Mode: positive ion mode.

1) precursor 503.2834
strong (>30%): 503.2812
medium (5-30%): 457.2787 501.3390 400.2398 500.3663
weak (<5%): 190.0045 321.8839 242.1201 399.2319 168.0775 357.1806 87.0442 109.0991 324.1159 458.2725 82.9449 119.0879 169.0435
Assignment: Neutral losses: CH2O2 to 457.2787. Fragments with one fitting formula: 87.0442 C4H7O2+. It comes off at 10.1 min.

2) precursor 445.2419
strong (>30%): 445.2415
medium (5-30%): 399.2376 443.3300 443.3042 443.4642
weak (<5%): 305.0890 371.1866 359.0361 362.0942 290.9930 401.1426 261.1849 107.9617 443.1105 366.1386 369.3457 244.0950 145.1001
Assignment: Neutral losses: CH2O2 to 399.2376. Fragments with one fitting formula: 145.1001 C11H13+. It comes off at 10.1 min.

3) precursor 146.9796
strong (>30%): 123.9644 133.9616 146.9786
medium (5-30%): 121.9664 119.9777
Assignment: Reads as inorganic or metal-containing ion. It comes off at 10.2 min.

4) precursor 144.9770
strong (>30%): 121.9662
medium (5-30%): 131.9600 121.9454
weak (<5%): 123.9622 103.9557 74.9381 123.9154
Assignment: Reads as inorganic or metal-containing ion. It comes off at 10.2 min.

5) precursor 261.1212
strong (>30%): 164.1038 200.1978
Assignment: Ion formula probably C12H18N2NaO3+. A better scan would help confirm this. It comes off at 10.3 min.

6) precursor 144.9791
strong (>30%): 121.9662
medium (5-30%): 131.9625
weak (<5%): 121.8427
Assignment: Reads as inorganic or metal-containing ion. A better scan would help confirm this. It comes off at 10.4 min.

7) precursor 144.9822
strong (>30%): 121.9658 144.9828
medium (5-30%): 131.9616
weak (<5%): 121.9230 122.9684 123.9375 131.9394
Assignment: Reads as inorganic or metal-containing ion. It comes off at 10.4 min.

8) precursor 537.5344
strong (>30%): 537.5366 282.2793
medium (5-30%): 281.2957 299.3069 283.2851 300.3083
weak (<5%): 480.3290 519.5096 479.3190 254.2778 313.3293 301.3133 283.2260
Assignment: Fragments: 299.3069 C18H39N2O+, 282.2793 C18H36NO+, 281.2957 C18H37N2+. [M+H]+ of C34H68N2O2; a weak lead is N-[2-(hexadecanoylamino)ethyl]hexadecanamide, CCCCCCCCCCCCCCCC(=O)NCCNC(=O)CCCCCCCCCCCCCCC or something close to it. Class: Fatty Acyls. It comes off at 10.5 min.
Chance of each structure for C34H68N2O2 [M+H]+: N-[2-(hexadecanoylamino)ethyl]hexadecanamide, CCCCCCCCCCCCCCCC(=O)NCCNC(=O)CCCCCCCCCCCCCCC, p=66% | other, p=34%

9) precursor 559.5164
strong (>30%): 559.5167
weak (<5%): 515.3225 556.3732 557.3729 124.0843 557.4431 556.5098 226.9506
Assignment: Ion formula probably C34H68N2NaO2+. This ion alone may not settle the call. It comes off at 10.5 min.

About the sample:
Sample origin: Homo sapiens
Mass spectrometer: maXis
Preparation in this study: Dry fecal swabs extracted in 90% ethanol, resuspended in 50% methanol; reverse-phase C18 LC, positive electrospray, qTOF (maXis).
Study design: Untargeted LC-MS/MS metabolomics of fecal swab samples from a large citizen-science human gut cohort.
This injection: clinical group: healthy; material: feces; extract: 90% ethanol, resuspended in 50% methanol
Study: AmericanGut3K dataset
